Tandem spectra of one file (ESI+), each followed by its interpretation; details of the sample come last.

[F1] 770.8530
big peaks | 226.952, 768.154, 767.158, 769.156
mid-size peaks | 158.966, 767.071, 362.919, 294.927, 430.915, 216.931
Likely salt cluster ion: C11H7O18F6Na10+. A better scan would help confirm this. Observed at 578 s.

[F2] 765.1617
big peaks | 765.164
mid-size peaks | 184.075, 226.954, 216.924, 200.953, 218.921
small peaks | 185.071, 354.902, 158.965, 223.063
Reads as siloxane background ion. A better scan would help confirm this. Observed at 572 s.

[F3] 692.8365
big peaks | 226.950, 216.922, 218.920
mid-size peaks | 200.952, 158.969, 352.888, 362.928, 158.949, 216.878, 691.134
Reads as inorganic or metal-containing ion. Observed at 576 s.

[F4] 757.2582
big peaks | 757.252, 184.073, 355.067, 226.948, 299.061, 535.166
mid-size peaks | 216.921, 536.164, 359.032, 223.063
Reads as siloxane background ion. A better scan would help confirm this. Observed at 574 s.

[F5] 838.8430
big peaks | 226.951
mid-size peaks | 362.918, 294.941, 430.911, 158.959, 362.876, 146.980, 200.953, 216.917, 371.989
Likely salt cluster ion: C12H12O24Na13+. A better scan would help confirm this. Observed at 575 s.

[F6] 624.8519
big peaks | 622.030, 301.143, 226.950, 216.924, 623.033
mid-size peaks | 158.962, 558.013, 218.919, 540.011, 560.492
Reads as inorganic or metal-containing ion. A better scan would help confirm this. Observed at 570 s.

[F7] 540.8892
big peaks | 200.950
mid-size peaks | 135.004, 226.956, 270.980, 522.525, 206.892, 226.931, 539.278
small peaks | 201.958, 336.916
Reads as inorganic or metal-containing ion. Observed at 580 s.

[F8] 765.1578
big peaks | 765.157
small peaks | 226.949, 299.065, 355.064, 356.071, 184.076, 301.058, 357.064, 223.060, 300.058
Reads as siloxane background ion. A better scan would help confirm this. Observed at 575 s.

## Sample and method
Source given for the study: animalia
Acquired on: maXis
Preparation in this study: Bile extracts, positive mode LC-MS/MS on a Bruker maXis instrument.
Material: bile
Method: positive mode LC-MS/MS, maXis
Title: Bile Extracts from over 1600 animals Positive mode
Keywords: Bile Acids, Animals, Bile Salts
